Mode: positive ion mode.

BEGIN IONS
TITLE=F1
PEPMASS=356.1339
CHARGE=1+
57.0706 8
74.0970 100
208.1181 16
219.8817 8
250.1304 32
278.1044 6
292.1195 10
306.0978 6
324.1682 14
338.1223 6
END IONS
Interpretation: Best ion formula, uncertain: C16H22NO8+. (p = 0.89). Retention 3.2 min.

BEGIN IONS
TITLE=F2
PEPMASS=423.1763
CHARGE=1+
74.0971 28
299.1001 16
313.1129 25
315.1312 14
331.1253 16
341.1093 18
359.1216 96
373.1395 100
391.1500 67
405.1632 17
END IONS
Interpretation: Losses from the precursor: CH4O to 391.1500. By mass alone: 74.0971 C4H12N+. Retention 3.3 min.

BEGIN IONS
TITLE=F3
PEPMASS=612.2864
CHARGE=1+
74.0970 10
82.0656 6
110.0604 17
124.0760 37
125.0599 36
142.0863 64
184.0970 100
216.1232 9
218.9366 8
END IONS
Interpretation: Best ion formula, uncertain: C26H46NO15+. This scan alone may not settle the call. (p = 0.76). Retention 3.3 min.

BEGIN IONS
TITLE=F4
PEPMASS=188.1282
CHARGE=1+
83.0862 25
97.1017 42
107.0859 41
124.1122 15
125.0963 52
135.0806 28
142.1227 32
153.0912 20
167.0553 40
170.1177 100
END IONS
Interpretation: Tentatively 9-amino-9-oxononanoic acid, NC(=O)CCCCCCCC(=O)O (C9H17NO3, [M+H]+). (p = 0.51). Retention 3.3 min.
Candidates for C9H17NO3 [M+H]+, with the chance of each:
51% 9-amino-9-oxononanoic acid, NC(=O)CCCCCCCC(=O)O
7% 8-amino-7-oxononanoic acid, CC(N)C(=O)CCCCCC(=O)O
5% 8-amino-2-methyl-8-oxooctanoic acid, CC(CCCCCC(N)=O)C(=O)O
37% other

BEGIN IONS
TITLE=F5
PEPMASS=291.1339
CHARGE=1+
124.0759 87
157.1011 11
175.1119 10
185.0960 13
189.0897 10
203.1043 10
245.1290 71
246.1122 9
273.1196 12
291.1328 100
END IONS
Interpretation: Candidate ion formulas, none certain: C15H19N2O4+, score 0.85. The first would be C15H18N2O4 as [M+H]+. Losses from the precursor: CH3NO to 246.1122, CH2O2 to 245.1290. By mass alone: 124.0759 C7H10NO+. Retention 3.3 min.

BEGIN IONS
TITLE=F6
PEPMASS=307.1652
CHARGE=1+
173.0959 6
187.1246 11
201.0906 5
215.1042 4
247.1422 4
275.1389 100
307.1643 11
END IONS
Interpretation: Best ion formula, uncertain: C16H23N2O4+. This scan alone may not settle the call. (p = 0.77). Retention 3.4 min.

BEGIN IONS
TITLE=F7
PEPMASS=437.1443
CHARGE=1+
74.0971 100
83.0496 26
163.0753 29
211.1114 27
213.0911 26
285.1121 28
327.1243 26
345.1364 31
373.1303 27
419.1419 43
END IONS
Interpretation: Best ion formula, uncertain: C21H25O10+. (p = 0.79). Retention 3.4 min.

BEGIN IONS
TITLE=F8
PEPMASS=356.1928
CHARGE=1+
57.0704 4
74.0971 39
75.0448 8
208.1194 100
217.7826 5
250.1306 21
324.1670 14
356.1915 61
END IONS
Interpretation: Losses from the precursor: CH4O to 324.1670. By mass alone: 74.0971 C4H12N+. Retention 3.4 min.

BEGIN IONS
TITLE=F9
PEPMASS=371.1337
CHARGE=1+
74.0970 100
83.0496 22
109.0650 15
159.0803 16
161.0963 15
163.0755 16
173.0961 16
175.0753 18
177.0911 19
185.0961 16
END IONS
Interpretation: Best ion formula, uncertain: C17H23O9+. (p = 0.81). Retention 3.4 min.

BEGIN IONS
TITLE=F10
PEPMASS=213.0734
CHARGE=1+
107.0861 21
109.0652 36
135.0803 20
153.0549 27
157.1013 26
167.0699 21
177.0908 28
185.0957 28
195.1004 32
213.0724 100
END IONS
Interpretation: Unknown. Retention 3.4 min.

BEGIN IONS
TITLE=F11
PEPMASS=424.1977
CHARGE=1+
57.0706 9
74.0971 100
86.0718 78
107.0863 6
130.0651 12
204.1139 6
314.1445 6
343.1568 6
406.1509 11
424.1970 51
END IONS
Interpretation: Best ion formula, uncertain: C22H26N5O4+. (p = 0.57). Retention 3.4 min.

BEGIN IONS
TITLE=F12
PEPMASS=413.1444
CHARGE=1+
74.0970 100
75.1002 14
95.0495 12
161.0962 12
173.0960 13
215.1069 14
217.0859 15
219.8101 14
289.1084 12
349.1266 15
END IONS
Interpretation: Best ion formula, uncertain: C19H25O10+. This scan alone may not settle the call. Retention 3.5 min.

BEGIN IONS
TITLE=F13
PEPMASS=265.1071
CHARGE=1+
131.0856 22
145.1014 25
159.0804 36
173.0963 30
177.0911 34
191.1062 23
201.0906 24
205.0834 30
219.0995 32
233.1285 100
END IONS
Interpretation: The ion is C14H17O5+. (p = 0.99). Retention 3.5 min.

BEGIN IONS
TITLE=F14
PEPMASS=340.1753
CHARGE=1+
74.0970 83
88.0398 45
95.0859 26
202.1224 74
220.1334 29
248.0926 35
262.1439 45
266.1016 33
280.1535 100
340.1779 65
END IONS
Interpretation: Ion C17H26NO6+, likely [M+H]+ of C17H25NO6; structure open. (p = 0.88). Retention 3.6 min.

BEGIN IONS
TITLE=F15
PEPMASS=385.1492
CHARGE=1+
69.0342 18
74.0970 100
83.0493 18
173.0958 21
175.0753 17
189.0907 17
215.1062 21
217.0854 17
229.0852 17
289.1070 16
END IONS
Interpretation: Best ion formula, uncertain: C18H25O9+. (p = 0.57). Retention 3.6 min.

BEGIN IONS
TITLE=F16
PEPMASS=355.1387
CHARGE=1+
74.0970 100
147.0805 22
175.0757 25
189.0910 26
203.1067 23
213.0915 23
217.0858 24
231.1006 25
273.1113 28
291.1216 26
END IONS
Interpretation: Ion C17H23O8+, likely [M+H]+ of C17H22O8; structure open. (p = 0.91). Retention 3.6 min.

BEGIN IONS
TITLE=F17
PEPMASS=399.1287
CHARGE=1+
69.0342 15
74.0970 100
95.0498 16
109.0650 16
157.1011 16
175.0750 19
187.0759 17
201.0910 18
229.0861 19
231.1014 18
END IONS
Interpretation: Ion C18H23O10+, likely [M+H]+ of C18H22O10; structure open. (p = 0.72). Retention 3.6 min.

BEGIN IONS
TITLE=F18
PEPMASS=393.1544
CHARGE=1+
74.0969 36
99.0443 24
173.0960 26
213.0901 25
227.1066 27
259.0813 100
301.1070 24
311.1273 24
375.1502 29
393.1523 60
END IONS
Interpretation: By mass alone: 99.0443 C5H7O2+, 74.0969 C4H12N+. Retention 3.7 min.

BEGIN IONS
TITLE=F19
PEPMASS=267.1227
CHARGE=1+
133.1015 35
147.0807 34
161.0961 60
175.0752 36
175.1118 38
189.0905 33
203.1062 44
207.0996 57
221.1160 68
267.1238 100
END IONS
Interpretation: Ion C14H19O5+, likely [M+H]+ of C14H18O5; structure open. (p = 0.83). Retention 3.7 min.
Candidates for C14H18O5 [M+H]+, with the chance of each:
13% CC1C(=O)OC2C(=O)C3(CCC(=O)O3)C(C)CCC12
87% other

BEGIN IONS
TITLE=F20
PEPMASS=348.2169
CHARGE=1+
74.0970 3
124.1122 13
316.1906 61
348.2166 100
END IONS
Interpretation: Ion C20H30NO4+, likely [M+H]+ of C20H29NO4; structure open. (p = 0.87). Retention 3.8 min.

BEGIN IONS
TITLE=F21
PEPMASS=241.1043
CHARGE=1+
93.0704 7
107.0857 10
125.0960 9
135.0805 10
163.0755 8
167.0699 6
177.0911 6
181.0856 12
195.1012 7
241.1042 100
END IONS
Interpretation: Ion C10H18NaO5+, likely [M+Na]+ of C10H18O5; structure open. Another ion of the same compound would help confirm this. (p = 0.78). Retention 3.8 min.

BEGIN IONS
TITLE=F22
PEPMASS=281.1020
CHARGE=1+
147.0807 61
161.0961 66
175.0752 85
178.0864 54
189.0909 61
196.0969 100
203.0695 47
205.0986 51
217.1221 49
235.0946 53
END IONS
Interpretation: Ion C14H17O6+, likely [M+H]+ of C14H16O6; structure open. (p = 0.81). Retention 3.8 min.
Candidates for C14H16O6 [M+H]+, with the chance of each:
12% CC12COC(=O)C1(O)C1CC3(CC(=O)O1)C2=CCC3O
5% CC12OC3(C)C4C(=O)OC1C1(C)OC4(C)C3C(=O)OC21
5% CC12OC3(C)C4OC(=O)C1C1(C)OC4(C)C3C(=O)OC21
78% other

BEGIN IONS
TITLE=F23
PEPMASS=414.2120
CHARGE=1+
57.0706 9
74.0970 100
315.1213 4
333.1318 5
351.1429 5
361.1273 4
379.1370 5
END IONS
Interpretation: Candidate ion formulas, none certain: C20H32NO8+, score 0.52. By mass alone: 74.0970 C4H12N+. Retention 3.8 min.

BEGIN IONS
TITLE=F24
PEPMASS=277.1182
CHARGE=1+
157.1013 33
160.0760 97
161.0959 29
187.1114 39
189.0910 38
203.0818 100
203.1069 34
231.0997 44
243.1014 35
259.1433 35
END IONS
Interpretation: By mass alone: 157.1013 C12H13+. Retention 3.8 min.

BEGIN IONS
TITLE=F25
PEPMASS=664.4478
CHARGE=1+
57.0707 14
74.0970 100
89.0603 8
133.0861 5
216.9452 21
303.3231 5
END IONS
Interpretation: Best ion formula, uncertain: C30H66NO14+. This spectrum alone may not be enough to confirm it. (p = 0.54). Retention 3.9 min.

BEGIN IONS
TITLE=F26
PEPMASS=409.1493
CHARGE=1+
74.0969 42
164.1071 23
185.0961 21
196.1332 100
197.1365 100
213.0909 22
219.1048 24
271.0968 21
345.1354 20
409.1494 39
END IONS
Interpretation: Ion C20H25O9+, likely [M+H]+ of C20H24O9; structure open. (p = 0.98). Retention 3.9 min.

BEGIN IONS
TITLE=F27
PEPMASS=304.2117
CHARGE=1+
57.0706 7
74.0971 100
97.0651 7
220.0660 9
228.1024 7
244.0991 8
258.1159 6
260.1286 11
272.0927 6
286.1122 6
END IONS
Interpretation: Candidate ion formulas, none certain: C15H30NO5+, score 0.14. By mass alone: 97.0651 C6H9O+, 74.0971 C4H12N+. Retention 3.9 min.

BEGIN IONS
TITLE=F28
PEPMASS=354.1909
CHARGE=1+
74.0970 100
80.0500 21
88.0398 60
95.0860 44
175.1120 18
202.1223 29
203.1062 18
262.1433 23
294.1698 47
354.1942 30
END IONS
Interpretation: Ion C18H28NO6+, likely [M+H]+ of C18H27NO6; structure open. (p = 0.86). Retention 3.9 min.

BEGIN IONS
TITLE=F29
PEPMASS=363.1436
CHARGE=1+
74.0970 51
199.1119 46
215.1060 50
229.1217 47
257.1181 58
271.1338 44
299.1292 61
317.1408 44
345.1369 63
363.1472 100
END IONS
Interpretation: Ion C19H23O7+, likely [M+H]+ of C19H22O7; structure open. (p = 0.96). Retention 3.9 min.
Candidates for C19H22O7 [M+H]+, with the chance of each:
14% Nagilactone C, CC(C)c1oc(=O)cc2c1C(O)C1OC(=O)C3(C)C(O)C4OC4C2(C)C13
86% other

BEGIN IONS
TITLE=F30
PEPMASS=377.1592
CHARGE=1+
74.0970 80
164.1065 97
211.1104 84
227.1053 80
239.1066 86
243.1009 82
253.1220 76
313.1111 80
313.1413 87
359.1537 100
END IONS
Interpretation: Best ion formula, uncertain: C20H25O7+. (p = 0.83). Retention 4.0 min.

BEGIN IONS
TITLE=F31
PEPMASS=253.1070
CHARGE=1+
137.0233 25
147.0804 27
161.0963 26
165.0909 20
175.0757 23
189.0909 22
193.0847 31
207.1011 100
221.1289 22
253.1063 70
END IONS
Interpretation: Ion C13H17O5+, likely [M+H]+ of C13H16O5; structure open. (p = 0.86). Retention 4.0 min.

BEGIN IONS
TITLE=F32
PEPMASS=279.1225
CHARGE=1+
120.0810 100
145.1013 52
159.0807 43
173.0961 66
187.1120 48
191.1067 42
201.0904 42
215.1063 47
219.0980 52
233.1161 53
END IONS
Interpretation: Losses from the precursor: CH2O2 + H2O to 215.1063. By mass alone: 173.0961 C12H13O+, 145.1013 C11H13+, 120.0810 C8H10N+. Often a marker: 120.0810 (phenylalanine immonium); isomers are possible. Retention 4.0 min.

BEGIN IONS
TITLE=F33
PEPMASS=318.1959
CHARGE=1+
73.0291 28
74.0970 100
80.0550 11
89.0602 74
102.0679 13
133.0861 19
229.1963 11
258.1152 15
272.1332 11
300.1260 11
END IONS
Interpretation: By mass alone: 89.0602 C4H9O2+, 74.0970 C4H12N+, 73.0291 C3H5O2+. Often a marker: 89.0602 (polyethylene glycol unit); isomers are possible. Retention 4.1 min.

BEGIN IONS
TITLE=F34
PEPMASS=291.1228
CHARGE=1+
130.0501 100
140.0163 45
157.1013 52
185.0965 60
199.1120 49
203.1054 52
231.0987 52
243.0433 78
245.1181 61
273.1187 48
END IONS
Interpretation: Losses from the precursor: CH2O2 to 245.1181. By mass alone: 157.1013 C12H13+, 130.0501 C5H8NO3+. Retention 4.1 min.

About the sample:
Source given for the study: environmental samples
MS platform: Q Exactive HF
Preparation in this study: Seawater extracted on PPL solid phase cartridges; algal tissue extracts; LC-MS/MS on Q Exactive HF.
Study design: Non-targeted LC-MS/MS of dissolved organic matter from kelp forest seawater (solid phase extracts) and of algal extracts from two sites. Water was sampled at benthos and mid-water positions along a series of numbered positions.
Material: seawater dissolved organic matter
Extract: PPL solid phase extraction
Setting: kelp forest site 2
Water position: Benthos
Project: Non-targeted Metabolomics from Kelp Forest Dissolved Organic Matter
